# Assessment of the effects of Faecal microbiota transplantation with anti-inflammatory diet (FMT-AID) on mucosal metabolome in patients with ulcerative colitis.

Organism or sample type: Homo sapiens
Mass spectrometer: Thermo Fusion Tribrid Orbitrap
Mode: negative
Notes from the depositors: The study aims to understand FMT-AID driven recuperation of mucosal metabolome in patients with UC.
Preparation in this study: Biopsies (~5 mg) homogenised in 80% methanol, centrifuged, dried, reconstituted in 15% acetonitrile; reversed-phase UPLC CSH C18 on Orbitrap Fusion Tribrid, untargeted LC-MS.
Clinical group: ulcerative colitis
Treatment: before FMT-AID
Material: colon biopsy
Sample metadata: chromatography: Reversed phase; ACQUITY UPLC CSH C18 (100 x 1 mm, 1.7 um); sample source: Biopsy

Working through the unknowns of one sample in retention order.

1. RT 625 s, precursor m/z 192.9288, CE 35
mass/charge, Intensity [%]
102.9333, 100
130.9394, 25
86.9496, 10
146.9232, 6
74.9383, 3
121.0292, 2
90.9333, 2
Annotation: Reads as inorganic or metal-containing ion. (p = 0.80)

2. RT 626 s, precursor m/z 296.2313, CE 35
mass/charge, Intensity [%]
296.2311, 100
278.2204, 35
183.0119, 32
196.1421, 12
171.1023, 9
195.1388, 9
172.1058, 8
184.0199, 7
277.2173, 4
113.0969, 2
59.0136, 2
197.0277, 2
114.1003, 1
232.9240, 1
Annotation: Composition C18H31O3-; not identified further. What was isolated is the M+1 isotope of that ion.

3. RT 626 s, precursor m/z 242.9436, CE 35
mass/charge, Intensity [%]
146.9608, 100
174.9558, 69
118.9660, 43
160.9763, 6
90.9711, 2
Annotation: Reads as inorganic or metal-containing ion. (p = 0.80)

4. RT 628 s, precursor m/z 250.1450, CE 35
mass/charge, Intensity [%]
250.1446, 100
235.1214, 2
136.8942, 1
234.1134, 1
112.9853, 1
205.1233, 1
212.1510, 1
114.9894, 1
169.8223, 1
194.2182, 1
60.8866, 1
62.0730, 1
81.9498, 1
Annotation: C14H20NO3-; most likely C14H21NO3 as [M-H]-. No structure assigned.

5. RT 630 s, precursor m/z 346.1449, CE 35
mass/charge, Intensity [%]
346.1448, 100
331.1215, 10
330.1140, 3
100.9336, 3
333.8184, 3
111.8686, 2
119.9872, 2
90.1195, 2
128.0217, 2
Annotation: Ion formula probably C22H20NO3-. This scan alone may not settle the call.

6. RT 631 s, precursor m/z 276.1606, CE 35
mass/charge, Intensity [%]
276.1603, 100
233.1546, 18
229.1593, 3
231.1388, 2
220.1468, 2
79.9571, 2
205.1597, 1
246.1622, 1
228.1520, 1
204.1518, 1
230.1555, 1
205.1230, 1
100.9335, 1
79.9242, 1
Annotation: [M-H]- of C16H23NO3, probably 2,6-ditert-butyl-4-[(E)-2-nitroethenyl]phenol, CC(C)(C)c1cc(C=C[N+](=O)[O-])cc(C(C)(C)C)c1O. Class: Benzene and substituted derivatives. (p = 0.74).
Peak assignments: 276.1603 C16H22NO3- (precursor) | 233.1546 C15H21O2- loss of HNCO | 231.1388 C15H19O2- loss of CH3NO | 230.1555 C15H20NO- loss of CH2O2 | 220.1468 C14H20O2-• | 205.1597 C14H21O- (piece *c1cc(C(C)(C)C)c(O)c(C(C)(C)C)c1) | 205.1230 C13H17O2- loss of C3H5NO
Chance of each structure for C16H23NO3 [M-H]-: 2,6-ditert-butyl-4-[(E)-2-nitroethenyl]phenol, CC(C)(C)c1cc(C=C[N+](=O)[O-])cc(C(C)(C)C)c1O, p=0.74 | something else, p=0.26

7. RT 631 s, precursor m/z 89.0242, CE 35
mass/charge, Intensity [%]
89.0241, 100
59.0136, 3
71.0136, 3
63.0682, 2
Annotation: Ion formula probably C3H5O3-. (p = 0.64).
Peak assignments: 89.0241 C3H5O3- (precursor) | 71.0136 C3H3O2- loss of H2O | 59.0136 C2H3O2- loss of CH2O
Chance of each structure for C3H6O3 [M-H]-: 2-(hydroxymethyl)oxiran-2-ol, OCC1(O)CO1, p=0.12 | Glyceraldehyde, O=CC(O)CO, p=0.05 | 3-(hydroxymethyl)oxiran-2-ol, OCC1OC1O, p=0.04 | something else, p=0.79

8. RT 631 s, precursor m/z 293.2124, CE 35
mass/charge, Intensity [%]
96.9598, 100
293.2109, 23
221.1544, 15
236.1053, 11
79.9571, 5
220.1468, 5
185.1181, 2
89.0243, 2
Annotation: Composition C18H29O3-; not identified further. This scan alone may not settle the call. Much of the strong signal is not assigned to this ion. The spectrum may be mixed.

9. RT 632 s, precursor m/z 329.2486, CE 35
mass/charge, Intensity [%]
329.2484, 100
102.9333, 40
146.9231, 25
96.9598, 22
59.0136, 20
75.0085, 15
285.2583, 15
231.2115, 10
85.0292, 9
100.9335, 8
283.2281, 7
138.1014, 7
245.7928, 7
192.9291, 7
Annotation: Ion formula probably C22H33O2-.

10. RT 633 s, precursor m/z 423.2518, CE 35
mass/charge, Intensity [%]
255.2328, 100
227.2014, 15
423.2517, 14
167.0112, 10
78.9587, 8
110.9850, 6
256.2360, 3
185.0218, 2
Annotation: Tentatively CCCCCCCCCCCCCCCC(=O)OCC(O)COP(=O)(O)OC or a related isomer (C20H41O7P, [M-H]-). (p = 0.56).
Peak assignments: 423.2517 C20H40O7P- (precursor) | 255.2328 C16H31O2- | 227.2014 C14H27O2- | 167.0112 C4H8O5P- | 110.9850 CH4O4P- | 78.9587 O3P-
Chance of each structure for C20H41O7P [M-H]-: CCCCCCCCCCCCCCCC(=O)OCC(O)COP(=O)(O)OC, p=0.56 | CCCCCCCCCCCCCCCC(=O)OC(CO)COP(=O)(O)OC (in silico), p=0.04 | (2-methoxy-3-phosphonooxypropyl) hexadecanoate, CCCCCCCCCCCCCCCC(=O)OCC(COP(=O)(O)O)OC, p=0.04 | something else, p=0.36

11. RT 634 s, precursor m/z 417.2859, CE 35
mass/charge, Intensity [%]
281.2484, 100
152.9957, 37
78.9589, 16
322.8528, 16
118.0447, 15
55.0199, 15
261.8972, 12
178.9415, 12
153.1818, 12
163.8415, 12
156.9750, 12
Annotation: Ion formula probably C22H41O7-. This scan alone may not settle the call. Much of the strong signal is not assigned to this ion.

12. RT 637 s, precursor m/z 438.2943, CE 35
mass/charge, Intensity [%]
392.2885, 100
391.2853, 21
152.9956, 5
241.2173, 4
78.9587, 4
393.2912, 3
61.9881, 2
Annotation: Composition C25H41O6-; not identified further. What was isolated is the M+1 isotope of that ion.

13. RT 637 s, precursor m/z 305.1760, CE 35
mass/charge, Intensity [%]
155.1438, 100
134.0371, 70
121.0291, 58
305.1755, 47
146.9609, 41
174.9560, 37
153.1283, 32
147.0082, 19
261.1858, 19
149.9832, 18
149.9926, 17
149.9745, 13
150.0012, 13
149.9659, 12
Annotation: [M-H]- of C18H26O4; probably Decyl hydrogen phthalate, CCCCCCCCCCOC(=O)c1ccccc1C(=O)O or a near isomer. Class: Benzene and substituted derivatives. (p = 0.78).
Peak assignments: 305.1755 C18H25O4- (precursor) | 261.1858 C17H25O2- loss of CO2 | 155.1438 C10H19O- | 153.1283 C10H17O- | 134.0371 C8H6O2-• | 121.0291 C7H5O2-
Chance of each structure for C18H26O4 [M-H]-: Monoisodecyl phthalate, CC(C)CCCCCCCOC(=O)c1ccccc1C(=O)O, p=0.07 | Decyl hydrogen phthalate, CCCCCCCCCCOC(=O)c1ccccc1C(=O)O, p=0.07 | something else, p=0.86

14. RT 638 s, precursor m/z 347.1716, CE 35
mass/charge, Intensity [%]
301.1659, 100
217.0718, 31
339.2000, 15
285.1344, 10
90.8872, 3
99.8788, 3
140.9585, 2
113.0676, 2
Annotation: Ion formula probably C16H27O8-. This scan alone may not settle the call. (p = 0.72).
Peak assignments: 301.1659 C15H25O6- loss of CH2O2 | 285.1344 C14H21O6- loss of C2H6O2 | 217.0718 C9H13O6-

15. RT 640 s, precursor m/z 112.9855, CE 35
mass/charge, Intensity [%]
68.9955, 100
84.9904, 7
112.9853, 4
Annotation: [M-H]- of C2HF3O2, probably Trifluoroacetic acid, O=C(O)C(F)(F)F. Class: Carboxylic acids and derivatives. (p = 0.81).
Peak assignments: 112.9853 C2F3O2- (precursor) | 84.9904 CF3O- loss of CO | 68.9955 CF3- loss of CO2
Chance of each structure for C2HF3O2 [M-H]-: Trifluoroacetic acid, O=C(O)C(F)(F)F, p=0.81 | something else, p=0.19

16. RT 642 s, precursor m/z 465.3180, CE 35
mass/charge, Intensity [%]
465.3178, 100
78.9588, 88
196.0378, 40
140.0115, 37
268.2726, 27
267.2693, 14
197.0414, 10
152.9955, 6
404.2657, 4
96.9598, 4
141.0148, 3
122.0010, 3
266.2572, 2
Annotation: Composition C23H47NO6P-; not identified further. Class: Glycerophospholipids. What was isolated is the M+1 isotope of that ion. (p = 0.98)

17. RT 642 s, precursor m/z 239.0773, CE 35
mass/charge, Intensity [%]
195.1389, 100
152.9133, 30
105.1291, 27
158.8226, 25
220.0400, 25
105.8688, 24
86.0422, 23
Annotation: Composition C8H15O8-; not identified further. This scan alone may not settle the call. Much of the strong signal is not assigned to this ion.

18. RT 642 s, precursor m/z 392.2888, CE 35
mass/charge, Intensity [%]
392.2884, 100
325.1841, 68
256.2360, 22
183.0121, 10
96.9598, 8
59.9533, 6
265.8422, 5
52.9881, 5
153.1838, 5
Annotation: Composition C24H39O4-; not identified further. What was isolated is the M+1 isotope of that ion.

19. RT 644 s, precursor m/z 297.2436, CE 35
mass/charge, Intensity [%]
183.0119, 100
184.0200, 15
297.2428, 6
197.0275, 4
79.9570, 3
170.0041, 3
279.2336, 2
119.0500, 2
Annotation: C18H33O3-; most likely C18H34O3 as [M-H]-. No structure assigned. The spectrum may be mixed.

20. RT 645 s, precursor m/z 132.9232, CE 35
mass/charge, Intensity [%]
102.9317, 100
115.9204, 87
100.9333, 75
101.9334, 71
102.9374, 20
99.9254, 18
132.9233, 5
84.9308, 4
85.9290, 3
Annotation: Reads as inorganic or metal-containing ion. (p = 0.80)

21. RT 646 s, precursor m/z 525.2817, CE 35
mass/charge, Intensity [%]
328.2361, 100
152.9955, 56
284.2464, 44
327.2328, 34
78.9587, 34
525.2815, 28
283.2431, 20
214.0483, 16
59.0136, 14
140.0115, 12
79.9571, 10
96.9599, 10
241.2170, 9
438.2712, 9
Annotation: Composition C27H43NO7P-; not identified further. Class: Glycerophospholipids. What was isolated is the M+1 isotope of that ion. (p = 0.97)

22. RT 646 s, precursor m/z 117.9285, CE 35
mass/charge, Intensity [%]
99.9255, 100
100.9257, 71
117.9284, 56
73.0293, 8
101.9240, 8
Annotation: Reads as inorganic or metal-containing ion. (p = 0.80)

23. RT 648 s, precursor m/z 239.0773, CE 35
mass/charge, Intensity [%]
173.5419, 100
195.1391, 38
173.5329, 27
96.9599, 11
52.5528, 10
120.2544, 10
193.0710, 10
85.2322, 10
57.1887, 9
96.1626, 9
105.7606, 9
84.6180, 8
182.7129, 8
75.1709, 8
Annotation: Composition C8H15O8-; not identified further. Much of the strong signal is not assigned to this ion.

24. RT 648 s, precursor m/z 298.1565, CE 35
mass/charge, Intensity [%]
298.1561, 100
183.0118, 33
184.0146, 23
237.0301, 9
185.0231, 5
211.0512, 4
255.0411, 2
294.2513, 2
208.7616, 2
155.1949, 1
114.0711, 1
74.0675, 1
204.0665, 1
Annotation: Composition C16H25O3S-; not identified further. What was isolated is the M+1 isotope of that ion.

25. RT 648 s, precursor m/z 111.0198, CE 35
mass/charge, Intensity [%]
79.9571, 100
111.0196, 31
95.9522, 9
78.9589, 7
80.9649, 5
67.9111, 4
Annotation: Reads as inorganic or metal-containing ion. (p = 0.80) The spectrum may be mixed.

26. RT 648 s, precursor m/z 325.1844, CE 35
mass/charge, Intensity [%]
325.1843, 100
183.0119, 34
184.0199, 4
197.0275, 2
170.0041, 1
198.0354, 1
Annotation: Tentatively 4-dodecan-6-ylbenzenesulfonic acid, CCCCCCC(CCCCC)c1ccc(S(=O)(=O)O)cc1 or a related isomer (C18H30O3S, [M-H]-). Class: Benzene and substituted derivatives. (p = 0.52).
Peak assignments: 325.1843 C18H29O3S- (precursor) | 197.0275 C9H9O3S- | 184.0199 C8H8O3S-• | 183.0119 C8H7O3S-
Chance of each structure for C18H30O3S [M-H]-: 4-dodecan-3-ylbenzenesulfonic acid, CCCCCCCCCC(CC)c1ccc(S(=O)(=O)O)cc1, p=0.30 | 4-dodecan-2-ylbenzenesulfonic acid, CCCCCCCCCCC(C)c1ccc(S(=O)(=O)O)cc1, p=0.09 | 4-dodecan-6-ylbenzenesulfonic acid, CCCCCCC(CCCCC)c1ccc(S(=O)(=O)O)cc1, p=0.03 | 4-(4,6,8-trimethylnonan-3-yl)benzenesulfonic acid, CCC(c1ccc(S(=O)(=O)O)cc1)C(C)CC(C)CC(C)C, p=0.03 | something else, p=0.55

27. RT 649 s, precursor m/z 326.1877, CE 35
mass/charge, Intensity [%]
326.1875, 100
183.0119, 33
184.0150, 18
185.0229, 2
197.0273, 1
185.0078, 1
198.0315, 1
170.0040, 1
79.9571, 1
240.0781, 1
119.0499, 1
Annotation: Tentatively 4-dodecan-6-ylbenzenesulfonic acid, CCCCCCC(CCCCC)c1ccc(S(=O)(=O)O)cc1 or a related isomer (C18H30O3S, [M-H]-). Class: Benzene and substituted derivatives. What was isolated is the M+1 isotope of that ion. (p = 0.51)

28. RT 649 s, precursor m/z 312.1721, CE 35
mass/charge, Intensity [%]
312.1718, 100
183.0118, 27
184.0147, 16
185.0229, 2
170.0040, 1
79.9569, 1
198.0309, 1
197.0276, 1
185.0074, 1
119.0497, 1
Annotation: C17H27O3S-; most likely C17H28O3S as [M-H]-. No structure assigned. What was isolated is the M+1 isotope of that ion. (p = 0.93)

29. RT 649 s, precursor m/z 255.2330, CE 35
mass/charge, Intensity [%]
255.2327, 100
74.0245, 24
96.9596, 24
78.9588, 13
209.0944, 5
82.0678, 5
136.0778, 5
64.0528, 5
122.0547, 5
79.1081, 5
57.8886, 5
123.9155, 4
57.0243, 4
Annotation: Ion formula probably C16H31O2-.
